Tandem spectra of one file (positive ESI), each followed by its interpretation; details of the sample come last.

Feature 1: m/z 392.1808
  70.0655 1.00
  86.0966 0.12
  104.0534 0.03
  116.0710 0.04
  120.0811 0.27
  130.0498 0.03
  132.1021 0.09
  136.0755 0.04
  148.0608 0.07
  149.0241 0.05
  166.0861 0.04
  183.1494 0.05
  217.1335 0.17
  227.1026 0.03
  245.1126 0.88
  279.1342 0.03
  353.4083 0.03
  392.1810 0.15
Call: Ion C19H26N3O6+, likely [M+H]+ of C19H25N3O6; structure open. It comes off at 83 s.
Chance of each structure for C19H25N3O6 [M+H]+: Pro-Phe-Glu, O=C(O)CCC(NC(=O)C(Cc1ccccc1)NC(=O)C1CCCN1)C(=O)O 0.09 | Pro-Glu-Phe, O=C(O)CCC(NC(=O)C1CCCN1)C(=O)NC(Cc1ccccc1)C(=O)O 0.09 | COC(=O)C(CC(=O)O)NC(=O)C1CCCN1C(=O)C(N)Cc1ccccc1 (in silico) 0.03 | other 0.79
Fragment ions: m/z 392.1810 precursor | m/z 245.1126 C10H17N2O5+ | m/z 217.1335 C13H17N2O+ | m/z 183.1494 C10H19N2O+ | m/z 149.0241 C8H5O3+ | m/z 148.0608 C5H10NO4+ | m/z 132.1021 C6H14NO2+ | m/z 120.0811 C8H10N+ | m/z 86.0966 C5H12N+ | m/z 70.0655 C4H8N+

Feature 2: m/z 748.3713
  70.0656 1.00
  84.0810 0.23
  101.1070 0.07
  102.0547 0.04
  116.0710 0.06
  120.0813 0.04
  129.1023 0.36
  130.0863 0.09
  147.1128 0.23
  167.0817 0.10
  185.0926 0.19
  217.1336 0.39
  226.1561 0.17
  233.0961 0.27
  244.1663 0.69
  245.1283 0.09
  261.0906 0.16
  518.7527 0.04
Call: Likely CSCCC(NC(=O)C(N)CCC(=O)O)C(=O)N1CCCC1C(=O)NC(Cc1ccccc1)C(=O)N1CCCC1C(=O)NC(CCCCN)C(=O)O or a close isomer (C35H53N7O9S, [M+H]+). Class: Polypeptides. It comes off at 83 s.
Chance of each structure for C35H53N7O9S [M+H]+: CSCCC(NC(=O)C(N)CCC(=O)O)C(=O)N1CCCC1C(=O)NC(Cc1ccccc1)C(=O)N1CCCC1C(=O)NC(CCCCN)C(=O)O 0.78 | other 0.22
Fragment ions: m/z 245.1283 C14H17N2O2+ | m/z 244.1663 C11H22N3O3+ | m/z 226.1561 C11H20N3O2+ | m/z 217.1336 C13H17N2O+ | m/z 185.0926 C8H13N2O3+ | m/z 167.0817 C8H11N2O2+ | m/z 147.1128 C6H15N2O2+ | m/z 130.0863 C6H12NO2+ | m/z 129.1023 C6H13N2O+ | m/z 120.0813 C8H10N+ | m/z 116.0710 C5H10NO2+ | m/z 102.0547 C4H8NO2+ | m/z 101.1070 C5H13N2+ | m/z 84.0810 C5H10N+ | m/z 70.0656 C4H8N+

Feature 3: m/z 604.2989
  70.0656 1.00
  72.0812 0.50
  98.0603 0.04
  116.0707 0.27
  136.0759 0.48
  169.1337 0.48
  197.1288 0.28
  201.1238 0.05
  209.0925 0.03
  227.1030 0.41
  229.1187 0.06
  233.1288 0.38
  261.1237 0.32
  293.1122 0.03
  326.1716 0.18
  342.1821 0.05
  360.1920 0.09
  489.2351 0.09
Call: Likely beta-casochemotide-1, CC(C)C(NC(=O)C1CCCN1C(=O)C(N)Cc1ccc(O)cc1)C(=O)NC(CCC(=O)O)C(=O)N1CCCC1C(=O)O or a close isomer (C29H41N5O9, [M+H]+). It comes off at 84 s.
Chance of each structure for C29H41N5O9 [M+H]+: beta-casochemotide-1, CC(C)C(NC(=O)C1CCCN1C(=O)C(N)Cc1ccc(O)cc1)C(=O)NC(CCC(=O)O)C(=O)N1CCCC1C(=O)O 0.77 | other 0.23
Fragment ions: m/z 489.2351 C24H33N4O7+ | m/z 360.1920 C19H26N3O4+ | m/z 342.1821 C19H24N3O3+ | m/z 326.1716 C15H24N3O5+ | m/z 261.1237 C14H17N2O3+ | m/z 233.1288 C13H17N2O2+ | m/z 229.1187 C10H17N2O4+ | m/z 227.1030 C10H15N2O4+ | m/z 201.1238 C9H17N2O3+ | m/z 197.1288 C10H17N2O2+ | m/z 169.1337 C9H17N2O+ | m/z 136.0759 C8H10NO+ | m/z 116.0707 C5H10NO2+ | m/z 72.0812 C4H10N+ | m/z 70.0656 C4H8N+

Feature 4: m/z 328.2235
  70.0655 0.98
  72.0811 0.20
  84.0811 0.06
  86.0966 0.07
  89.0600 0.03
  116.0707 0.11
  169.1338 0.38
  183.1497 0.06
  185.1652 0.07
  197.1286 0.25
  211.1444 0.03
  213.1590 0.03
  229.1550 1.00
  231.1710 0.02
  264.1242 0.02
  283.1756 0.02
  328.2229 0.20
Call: [M+H]+ of C16H29N3O4; a weak lead is Diprotin B, CC(C)CC(NC(=O)C1CCCN1C(=O)C(N)C(C)C)C(=O)O or something close to it. It comes off at 85 s.
Chance of each structure for C16H29N3O4 [M+H]+: Diprotin B, CC(C)CC(NC(=O)C1CCCN1C(=O)C(N)C(C)C)C(=O)O 0.30 | CCC(C)C(NC(=O)C1CCCN1C(=O)C(N)C(C)C)C(=O)O 0.11 | other 0.59
Fragment ions: m/z 328.2229 precursor | m/z 229.1550 C11H21N2O3+ loss of C5H9NO | m/z 197.1286 C10H17N2O2+ | m/z 185.1652 C10H21N2O+ | m/z 183.1497 C10H19N2O+ | m/z 169.1338 C9H17N2O+ | m/z 116.0707 C5H10NO2+ | m/z 86.0966 C5H12N+ | m/z 84.0811 C5H10N+ | m/z 72.0811 C4H10N+ | m/z 70.0655 C4H8N+

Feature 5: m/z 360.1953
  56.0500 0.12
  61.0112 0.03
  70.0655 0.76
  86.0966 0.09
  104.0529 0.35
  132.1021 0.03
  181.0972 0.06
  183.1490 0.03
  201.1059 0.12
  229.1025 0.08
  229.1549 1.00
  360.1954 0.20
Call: Ion C16H30N3O4S+, likely [M+H]+ of C16H29N3O4S; structure open. It comes off at 88 s.
Chance of each structure for C16H29N3O4S [M+H]+: Met-Pro-Leu, CSCCC(N)C(=O)N1CCCC1C(=O)NC(CC(C)C)C(=O)O 0.20 | Met-Pro-Ile, CCC(C)C(NC(=O)C1CCCN1C(=O)C(N)CCSC)C(=O)O 0.17 | other 0.63
Fragment ions: m/z 360.1954 precursor | m/z 229.1549 C11H21N2O3+ | m/z 201.1059 C9H17N2OS+ | m/z 181.0972 C9H13N2O2+ | m/z 104.0529 C4H10NS+ | m/z 86.0966 C5H12N+ | m/z 70.0655 C4H8N+ | m/z 56.0500 C3H6N+

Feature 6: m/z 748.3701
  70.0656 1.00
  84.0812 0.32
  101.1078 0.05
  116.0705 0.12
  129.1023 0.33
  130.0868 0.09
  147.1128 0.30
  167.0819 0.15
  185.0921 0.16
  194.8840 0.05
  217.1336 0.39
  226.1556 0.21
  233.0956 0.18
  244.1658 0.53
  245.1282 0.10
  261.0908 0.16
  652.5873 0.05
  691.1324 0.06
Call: Likely CSCCC(NC(=O)C(N)CCC(=O)O)C(=O)N1CCCC1C(=O)NC(Cc1ccccc1)C(=O)N1CCCC1C(=O)NC(CCCCN)C(=O)O or a close isomer (C35H53N7O9S, [M+H]+). It comes off at 88 s.
Chance of each structure for C35H53N7O9S [M+H]+: CSCCC(NC(=O)C(N)CCC(=O)O)C(=O)N1CCCC1C(=O)NC(Cc1ccccc1)C(=O)N1CCCC1C(=O)NC(CCCCN)C(=O)O 0.77 | other 0.23
Fragment ions: m/z 245.1282 C14H17N2O2+ | m/z 244.1658 C11H22N3O3+ | m/z 226.1556 C11H20N3O2+ | m/z 217.1336 C13H17N2O+ | m/z 185.0921 C8H13N2O3+ | m/z 167.0819 C8H11N2O2+ | m/z 147.1128 C6H15N2O2+ | m/z 130.0868 C6H12NO2+ | m/z 129.1023 C6H13N2O+ | m/z 116.0705 C5H10NO2+ | m/z 101.1078 C5H13N2+ | m/z 84.0812 C5H10N+ | m/z 70.0656 C4H8N+

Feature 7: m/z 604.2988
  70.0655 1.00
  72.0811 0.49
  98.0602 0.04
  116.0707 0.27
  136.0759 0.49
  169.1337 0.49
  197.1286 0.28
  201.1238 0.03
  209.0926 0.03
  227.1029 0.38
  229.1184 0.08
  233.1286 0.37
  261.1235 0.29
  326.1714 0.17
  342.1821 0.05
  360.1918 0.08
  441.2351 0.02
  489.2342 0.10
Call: Likely beta-casochemotide-1, CC(C)C(NC(=O)C1CCCN1C(=O)C(N)Cc1ccc(O)cc1)C(=O)NC(CCC(=O)O)C(=O)N1CCCC1C(=O)O or a close isomer (C29H41N5O9, [M+H]+). Class: Polypeptides. It comes off at 89 s.
Chance of each structure for C29H41N5O9 [M+H]+: beta-casochemotide-1, CC(C)C(NC(=O)C1CCCN1C(=O)C(N)Cc1ccc(O)cc1)C(=O)NC(CCC(=O)O)C(=O)N1CCCC1C(=O)O 0.77 | other 0.23
Fragment ions: m/z 489.2342 C24H33N4O7+ | m/z 360.1918 C19H26N3O4+ | m/z 342.1821 C19H24N3O3+ | m/z 326.1714 C15H24N3O5+ | m/z 261.1235 C14H17N2O3+ | m/z 233.1286 C13H17N2O2+ | m/z 229.1184 C10H17N2O4+ | m/z 227.1029 C10H15N2O4+ | m/z 197.1286 C10H17N2O2+ | m/z 169.1337 C9H17N2O+ | m/z 136.0759 C8H10NO+ | m/z 116.0707 C5H10NO2+ | m/z 72.0811 C4H10N+ | m/z 70.0655 C4H8N+

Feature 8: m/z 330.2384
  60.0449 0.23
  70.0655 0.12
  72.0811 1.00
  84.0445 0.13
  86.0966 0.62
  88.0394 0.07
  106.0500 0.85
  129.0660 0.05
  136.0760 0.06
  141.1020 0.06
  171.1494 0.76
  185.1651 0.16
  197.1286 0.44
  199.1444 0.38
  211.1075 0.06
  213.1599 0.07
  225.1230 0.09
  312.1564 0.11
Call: Ion formula probably C16H32N3O4+. This scan alone may not settle the call. It comes off at 90 s.
Fragment ions: m/z 213.1599 C11H21N2O2+ | m/z 199.1444 C10H19N2O2+ | m/z 197.1286 C10H17N2O2+ | m/z 185.1651 C10H21N2O+ | m/z 171.1494 C9H19N2O+ | m/z 141.1020 C7H13N2O+ | m/z 136.0760 C8H10NO+ | m/z 129.0660 C5H9N2O2+ | m/z 106.0500 C3H8NO3+ | m/z 88.0394 C3H6NO2+ | m/z 86.0966 C5H12N+ | m/z 84.0445 C4H6NO+ | m/z 72.0811 C4H10N+ | m/z 70.0655 C4H8N+ | m/z 60.0449 C2H6NO+

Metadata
Species: Bacteroides thetaiotaomicron
MS platform: Q Exactive
Preparation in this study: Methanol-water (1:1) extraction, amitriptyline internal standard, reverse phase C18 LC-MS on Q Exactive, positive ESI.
This injection: time: 0 h; dose: 10 uL; setting: anaerobic; medium: diluted BHI; material: culture supernatant; method: C18 reverse phase, positive ESI, Q Exactive; treatment: none (BHI only); extract: methanol-water (1:1); strain: VPI-5482
Dataset: Bacteroides thetaiotaomicron
